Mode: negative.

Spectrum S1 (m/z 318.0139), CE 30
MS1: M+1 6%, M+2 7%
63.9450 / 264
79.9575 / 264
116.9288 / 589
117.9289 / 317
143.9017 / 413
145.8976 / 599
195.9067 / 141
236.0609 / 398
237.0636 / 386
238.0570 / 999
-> Reads as inorganic or metal-containing ion. Estimated probability 0.80. Elutes at 296 s.

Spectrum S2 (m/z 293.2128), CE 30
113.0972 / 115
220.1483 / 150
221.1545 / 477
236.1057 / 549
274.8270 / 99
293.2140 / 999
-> Likely formula C18H30O3 ([M-H]-, ion C18H29O3-). Estimated probability 0.99. The spectrum may be mixed. Elutes at 302 s.
Annotated peaks: 293.2140: precursor; 221.1545: C14H21O2- (C4H8O lost); 220.1483: C14H20O2-•; 113.0972: C7H13O- (C11H16O2 lost)

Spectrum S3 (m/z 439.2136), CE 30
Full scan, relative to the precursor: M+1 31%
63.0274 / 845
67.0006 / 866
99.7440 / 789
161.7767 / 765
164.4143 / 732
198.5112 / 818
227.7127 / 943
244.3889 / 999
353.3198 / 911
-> Composition C26H31O6-; not identified further. This scan alone may not settle the call. Much of the strong signal is not assigned to this ion. Elutes at 304 s.

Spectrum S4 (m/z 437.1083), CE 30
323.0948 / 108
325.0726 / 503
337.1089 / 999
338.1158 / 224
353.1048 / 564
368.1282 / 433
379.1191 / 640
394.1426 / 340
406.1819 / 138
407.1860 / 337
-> Formula candidates: C24H21O6S- 0.30. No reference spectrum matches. The spectrum may be mixed. Elutes at 306 s.

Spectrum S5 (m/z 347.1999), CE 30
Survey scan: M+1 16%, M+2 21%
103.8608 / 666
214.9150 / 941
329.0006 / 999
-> Composition C18H32ClO4-; not identified further. Another ion of the same compound would help confirm this. Elutes at 310 s.

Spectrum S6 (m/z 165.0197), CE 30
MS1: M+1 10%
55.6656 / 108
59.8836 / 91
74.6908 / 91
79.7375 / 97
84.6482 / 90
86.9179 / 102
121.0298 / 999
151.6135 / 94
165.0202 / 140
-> Likely formula C8H6O4 ([M-H]-, ion C8H5O4-). Estimated probability 0.97. Elutes at 323 s.
Annotated peaks: 165.0202: precursor; 121.0298: C7H5O2- (CO2 lost)

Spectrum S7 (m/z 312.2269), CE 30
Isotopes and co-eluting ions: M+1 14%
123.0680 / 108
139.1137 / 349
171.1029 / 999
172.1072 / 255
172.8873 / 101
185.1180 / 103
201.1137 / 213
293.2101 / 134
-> Composition C18H31O4-; not identified further. The selected precursor is its M+1 isotope peak. Estimated probability 0.98. Elutes at 327 s.

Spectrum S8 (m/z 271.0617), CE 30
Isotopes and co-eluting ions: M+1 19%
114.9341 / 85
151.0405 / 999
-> Likely formula C15H12O5 ([M-H]-, ion C15H11O5-). Estimated probability 0.74. Elutes at 330 s.
Annotated peaks: 151.0405: C8H7O3- (C7H4O2 lost)
Candidates for C15H12O5 [M-H]-, with the chance of each: (4-methoxycarbonylphenyl) 4-hydroxybenzoate, COC(=O)c1ccc(OC(=O)c2ccc(O)cc2)cc1: 11%; other: 89%

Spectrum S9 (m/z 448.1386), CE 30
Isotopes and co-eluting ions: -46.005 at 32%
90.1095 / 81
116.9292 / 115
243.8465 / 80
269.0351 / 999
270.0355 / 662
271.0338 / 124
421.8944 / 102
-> Formula candidates: C21H26N3O4S2- 0.17. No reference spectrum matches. Elutes at 335 s.

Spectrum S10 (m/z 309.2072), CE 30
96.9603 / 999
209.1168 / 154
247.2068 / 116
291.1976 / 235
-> Best ion formula, uncertain: C18H29O4-. The spectrum may be mixed. Elutes at 336 s.

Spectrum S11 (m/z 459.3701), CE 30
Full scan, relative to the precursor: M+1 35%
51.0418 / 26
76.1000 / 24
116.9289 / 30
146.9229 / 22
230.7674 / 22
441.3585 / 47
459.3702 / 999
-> Composition C26H51O6-; not identified further. Elutes at 341 s.

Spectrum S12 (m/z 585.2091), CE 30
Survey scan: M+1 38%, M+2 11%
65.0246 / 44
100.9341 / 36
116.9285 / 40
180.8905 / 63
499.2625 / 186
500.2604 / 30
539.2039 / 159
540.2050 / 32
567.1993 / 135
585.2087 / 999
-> Mass differences fit H2O to 567.1993, CH2O2 to 539.2039. Formula: undetermined. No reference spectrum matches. Elutes at 351 s.

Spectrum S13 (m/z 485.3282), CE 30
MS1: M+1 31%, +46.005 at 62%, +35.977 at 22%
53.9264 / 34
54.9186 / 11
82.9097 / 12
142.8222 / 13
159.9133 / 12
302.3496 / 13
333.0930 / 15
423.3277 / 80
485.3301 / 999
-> Best ion formula, uncertain: C30H45O5-. Elutes at 358 s.

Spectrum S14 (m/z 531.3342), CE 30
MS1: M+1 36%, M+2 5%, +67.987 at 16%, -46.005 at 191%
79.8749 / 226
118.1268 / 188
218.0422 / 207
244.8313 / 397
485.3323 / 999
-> Composition C31H47O7-; not identified further. Elutes at 359 s.

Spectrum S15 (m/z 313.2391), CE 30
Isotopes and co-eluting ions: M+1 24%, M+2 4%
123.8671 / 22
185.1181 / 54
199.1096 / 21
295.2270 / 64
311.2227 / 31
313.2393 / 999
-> Composition C18H33O4-; not identified further. This scan alone may not settle the call. Elutes at 361 s.

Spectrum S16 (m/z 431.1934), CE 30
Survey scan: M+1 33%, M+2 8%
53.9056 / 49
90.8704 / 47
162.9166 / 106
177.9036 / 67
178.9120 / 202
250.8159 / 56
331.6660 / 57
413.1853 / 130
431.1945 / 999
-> Best ion formula, uncertain: C20H31O10-. This scan alone may not settle the call. Elutes at 361 s.

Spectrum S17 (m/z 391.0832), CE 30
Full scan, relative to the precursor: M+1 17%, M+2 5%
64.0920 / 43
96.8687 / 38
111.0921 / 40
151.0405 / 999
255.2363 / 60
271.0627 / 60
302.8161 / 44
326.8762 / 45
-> Best ion formula, uncertain: C22H15O7-. Estimated probability 0.63. Elutes at 361 s.
Annotated peaks: 271.0627: C15H11O5- (C7H4O2 lost); 151.0405: C8H7O3-
Candidates for C22H16O7 [M-H]-, with the chance of each: COC(=O)c1ccc(OC(=O)c2ccc(OC(=O)c3ccc(O)cc3)cc2)cc1: 42%; other: 58%

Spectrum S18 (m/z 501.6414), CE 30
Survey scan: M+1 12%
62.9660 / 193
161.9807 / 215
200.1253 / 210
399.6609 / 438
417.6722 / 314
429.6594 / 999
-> Reads as inorganic or metal-containing ion. Estimated probability 0.65. Elutes at 387 s.

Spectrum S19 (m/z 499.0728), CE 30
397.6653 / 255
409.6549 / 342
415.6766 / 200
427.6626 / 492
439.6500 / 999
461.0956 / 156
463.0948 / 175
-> Reads as inorganic or metal-containing ion. Estimated probability 0.65. The spectrum may be mixed. Elutes at 387 s.

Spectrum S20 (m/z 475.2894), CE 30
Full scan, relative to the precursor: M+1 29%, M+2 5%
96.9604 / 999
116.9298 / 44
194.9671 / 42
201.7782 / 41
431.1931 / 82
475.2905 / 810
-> Likely formula C28H44O4S ([M-H]-, ion C28H43O4S-). Estimated probability 0.71. Elutes at 398 s.
Annotated peaks: 475.2905: precursor; 96.9604: HO4S-
Candidates for C28H44O4S [M-H]-, with the chance of each: C=C1CCC(OS(=O)(=O)O)CC1=CC=C1CCCC2(C)C1CCC2C(C)C=CC(C)C(C)C: 28%; other: 72%

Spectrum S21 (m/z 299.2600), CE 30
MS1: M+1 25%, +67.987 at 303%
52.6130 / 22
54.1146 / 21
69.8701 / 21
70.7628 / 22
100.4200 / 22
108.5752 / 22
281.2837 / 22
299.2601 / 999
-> Best ion formula, uncertain: C18H35O3-. Another ion of the same compound would help confirm this. Elutes at 399 s.

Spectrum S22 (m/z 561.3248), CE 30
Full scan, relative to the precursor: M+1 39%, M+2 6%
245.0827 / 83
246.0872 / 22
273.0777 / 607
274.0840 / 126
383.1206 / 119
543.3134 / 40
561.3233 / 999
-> Formula: undetermined. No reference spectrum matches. Elutes at 404 s.

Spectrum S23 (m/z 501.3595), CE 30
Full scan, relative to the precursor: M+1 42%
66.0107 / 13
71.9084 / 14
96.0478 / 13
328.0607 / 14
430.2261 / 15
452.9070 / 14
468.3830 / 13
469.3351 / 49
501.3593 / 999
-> Best ion formula, uncertain: C31H49O5-. Elutes at 405 s.

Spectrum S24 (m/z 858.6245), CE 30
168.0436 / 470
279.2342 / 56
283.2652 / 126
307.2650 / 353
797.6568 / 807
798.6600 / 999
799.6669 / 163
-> Best ion formula, uncertain: C47H89NO10P-. The spectrum may be mixed. Elutes at 409 s.

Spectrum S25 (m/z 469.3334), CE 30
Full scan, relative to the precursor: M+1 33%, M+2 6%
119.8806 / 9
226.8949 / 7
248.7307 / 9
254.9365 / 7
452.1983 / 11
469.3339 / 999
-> Composition C30H45O4-; not identified further. Elutes at 410 s.

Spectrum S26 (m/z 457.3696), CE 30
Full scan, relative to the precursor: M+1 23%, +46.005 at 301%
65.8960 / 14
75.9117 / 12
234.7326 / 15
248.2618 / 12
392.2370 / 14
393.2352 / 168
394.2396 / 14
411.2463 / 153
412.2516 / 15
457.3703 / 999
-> Best ion formula, uncertain: C30H49O3-. Elutes at 416 s.

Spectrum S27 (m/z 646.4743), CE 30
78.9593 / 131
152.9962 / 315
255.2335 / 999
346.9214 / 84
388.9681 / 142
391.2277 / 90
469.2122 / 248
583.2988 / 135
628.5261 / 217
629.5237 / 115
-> Best ion formula, uncertain: C35H68NO7S-. Another ion of the same compound would help confirm this. Elutes at 423 s.

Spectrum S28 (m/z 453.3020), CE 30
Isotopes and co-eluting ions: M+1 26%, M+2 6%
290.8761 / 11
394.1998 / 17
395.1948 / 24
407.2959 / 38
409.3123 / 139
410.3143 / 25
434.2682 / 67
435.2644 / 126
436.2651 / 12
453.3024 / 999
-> Composition C29H41O4-; not identified further. Elutes at 423 s.

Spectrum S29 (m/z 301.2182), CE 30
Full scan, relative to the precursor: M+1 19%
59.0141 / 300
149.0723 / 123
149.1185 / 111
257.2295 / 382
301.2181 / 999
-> Composition C20H29O2-; not identified further. This scan alone may not settle the call. Elutes at 425 s.

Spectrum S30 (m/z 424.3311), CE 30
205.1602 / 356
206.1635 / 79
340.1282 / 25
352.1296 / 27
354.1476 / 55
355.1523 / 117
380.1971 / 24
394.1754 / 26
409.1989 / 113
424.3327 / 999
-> Composition C29H43O2-; not identified further. The selected precursor is its M+1 isotope peak. The spectrum may be mixed. Elutes at 426 s.

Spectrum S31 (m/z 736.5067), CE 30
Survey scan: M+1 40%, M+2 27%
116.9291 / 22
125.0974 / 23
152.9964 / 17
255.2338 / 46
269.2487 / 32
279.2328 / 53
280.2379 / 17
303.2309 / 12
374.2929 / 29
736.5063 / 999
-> Formula: undetermined. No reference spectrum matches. Elutes at 426 s.

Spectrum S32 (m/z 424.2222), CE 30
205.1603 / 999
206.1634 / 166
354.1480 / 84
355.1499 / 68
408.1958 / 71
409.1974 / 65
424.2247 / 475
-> Likely formula C26H32O5 ([M-H]-, ion C26H31O5-). The selected precursor is its M+1 isotope peak. Estimated probability 0.89. The spectrum may be mixed. Elutes at 428 s.

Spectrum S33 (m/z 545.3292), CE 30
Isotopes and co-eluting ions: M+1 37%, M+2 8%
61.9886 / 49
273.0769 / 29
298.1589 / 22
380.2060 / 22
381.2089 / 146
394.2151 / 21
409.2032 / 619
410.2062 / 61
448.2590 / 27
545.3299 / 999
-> Formula: undetermined. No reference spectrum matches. Elutes at 428 s.

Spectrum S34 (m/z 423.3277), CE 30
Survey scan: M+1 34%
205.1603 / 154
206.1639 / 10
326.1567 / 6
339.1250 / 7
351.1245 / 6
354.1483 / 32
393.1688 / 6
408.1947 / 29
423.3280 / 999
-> Likely formula C29H44O2 ([M-H]-, ion C29H43O2-). This scan alone may not settle the call. Estimated probability 0.90. Elutes at 429 s.
Annotated peaks: 423.3280: precursor; 205.1603: C14H21O-
Candidates for C29H44O2 [M-H]-, with the chance of each: Antioxidant 702, CC(C)(C)c1cc(Cc2cc(C(C)(C)C)c(O)c(C(C)(C)C)c2)cc(C(C)(C)C)c1O: 9%; CC(C)(C)c1cc(Cc2cc(C(C)(C)C)cc(C(C)(C)C)c2O)c(O)c(C(C)(C)C)c1: 6%; other: 85%

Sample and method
MS platform: Thermo Orbitrap Exploris 120
Preparation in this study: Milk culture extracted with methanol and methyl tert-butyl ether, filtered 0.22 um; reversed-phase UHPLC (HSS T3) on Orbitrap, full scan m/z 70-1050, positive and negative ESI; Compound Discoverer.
Sample metadata: material: sterilized milk culture; method: negative ion mode; treatment: thermophilic isolate inoculated, 55 C for 48 hours; group: thermophile; strain: isolate GR1
Data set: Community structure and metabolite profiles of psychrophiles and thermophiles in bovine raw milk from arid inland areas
